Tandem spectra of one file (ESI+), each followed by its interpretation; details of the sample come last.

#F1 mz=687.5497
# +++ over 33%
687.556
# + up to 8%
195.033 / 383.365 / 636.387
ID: Tentative composition C45H76KO2+. Another ion of the same compound would help confirm this. Elutes at 644 s.

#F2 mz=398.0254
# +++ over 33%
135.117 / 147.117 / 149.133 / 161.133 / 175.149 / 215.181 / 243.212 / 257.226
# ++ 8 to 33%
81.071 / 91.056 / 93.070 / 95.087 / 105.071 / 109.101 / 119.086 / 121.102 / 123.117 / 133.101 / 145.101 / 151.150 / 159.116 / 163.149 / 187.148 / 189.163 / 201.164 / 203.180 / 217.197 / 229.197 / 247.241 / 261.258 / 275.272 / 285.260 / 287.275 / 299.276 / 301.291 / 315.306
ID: Low-mass fragments fit 163.149 C12H19+, 161.133 C12H17+, 151.150 C11H19+, 149.133 C11H17+, 147.117 C11H15+, 135.117 C10H15+, 123.117 C9H15+, 121.102 C9H13+, 119.086 C9H11+, 105.071 C8H9+, 95.087 C7H11+, 93.070 C7H9+, 81.071 C6H9+. Elutes at 647 s.

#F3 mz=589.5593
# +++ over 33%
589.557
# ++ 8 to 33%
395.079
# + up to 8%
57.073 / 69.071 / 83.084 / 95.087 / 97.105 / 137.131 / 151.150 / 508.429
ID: Tentative composition C39H73O3+. Elutes at 649 s.

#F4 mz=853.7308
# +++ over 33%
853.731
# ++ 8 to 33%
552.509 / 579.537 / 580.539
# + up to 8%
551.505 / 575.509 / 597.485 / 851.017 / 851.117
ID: Tentative composition C53H98NaO6+. Another ion of the same compound would help confirm this. (p = 0.87). Elutes at 650 s.
Peak assignments: 597.485 C37H66NaO4+ | 853.731 C53H98NaO6+ precursor

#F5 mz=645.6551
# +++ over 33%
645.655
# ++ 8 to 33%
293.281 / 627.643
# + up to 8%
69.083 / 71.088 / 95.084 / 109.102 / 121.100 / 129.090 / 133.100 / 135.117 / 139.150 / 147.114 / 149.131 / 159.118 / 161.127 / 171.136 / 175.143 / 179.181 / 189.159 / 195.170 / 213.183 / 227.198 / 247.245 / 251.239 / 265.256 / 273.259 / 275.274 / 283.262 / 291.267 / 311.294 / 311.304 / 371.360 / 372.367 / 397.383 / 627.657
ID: Tentative composition C44H85O2+. Elutes at 654 s.

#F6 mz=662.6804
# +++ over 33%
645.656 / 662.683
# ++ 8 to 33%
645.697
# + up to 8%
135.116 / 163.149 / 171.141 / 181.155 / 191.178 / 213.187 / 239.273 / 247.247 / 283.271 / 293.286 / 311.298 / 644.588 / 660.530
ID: Tentative composition C44H88NO2+. (p = 0.76). Elutes at 654 s.
Chance of each structure for C44H84O2 [M+NH4]+: 0.10 [(9Z,12Z)-octadeca-9,12-dienyl] hexacosanoate, CCCCCC=CCC=CCCCCCCCCOC(=O)CCCCCCCCCCCCCCCCCCCCCCCCC | 0.04 [(Z)-tetracos-15-enyl] (Z)-icos-11-enoate, CCCCCCCCC=CCCCCCCCCCCCCCCOC(=O)CCCCCCCCCC=CCCCCCCCC | 0.86 none of these
Peak assignments: 135.116 C10H15+ | 293.286 C20H37O+ | 311.298 C20H39O2+ | 645.656 C44H85O2+ (NH3 lost) | 662.683 C44H88NO2+ precursor

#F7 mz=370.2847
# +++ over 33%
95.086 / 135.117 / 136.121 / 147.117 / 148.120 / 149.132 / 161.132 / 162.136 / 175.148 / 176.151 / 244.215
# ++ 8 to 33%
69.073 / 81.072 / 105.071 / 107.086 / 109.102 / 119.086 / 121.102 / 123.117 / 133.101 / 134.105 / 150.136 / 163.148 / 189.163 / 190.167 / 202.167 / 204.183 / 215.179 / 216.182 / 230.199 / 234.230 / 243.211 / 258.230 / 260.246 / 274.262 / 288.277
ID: Low-mass fragments fit 147.117 C11H15+, 135.117 C10H15+, 133.101 C10H13+, 123.117 C9H15+, 121.102 C9H13+, 119.086 C9H11+, 109.102 C8H13+, 107.086 C8H11+, 105.071 C8H9+, 95.086 C7H11+. Elutes at 656 s.

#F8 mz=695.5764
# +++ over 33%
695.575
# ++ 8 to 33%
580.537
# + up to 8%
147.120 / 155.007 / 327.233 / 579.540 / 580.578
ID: Tentative composition C47H76NaO2+. Another ion of the same compound would help confirm this. Elutes at 667 s.

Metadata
Species named by the depositors: Homo sapiens/Rattus norvegicus
Sample: method: QTOF positive mode
Title: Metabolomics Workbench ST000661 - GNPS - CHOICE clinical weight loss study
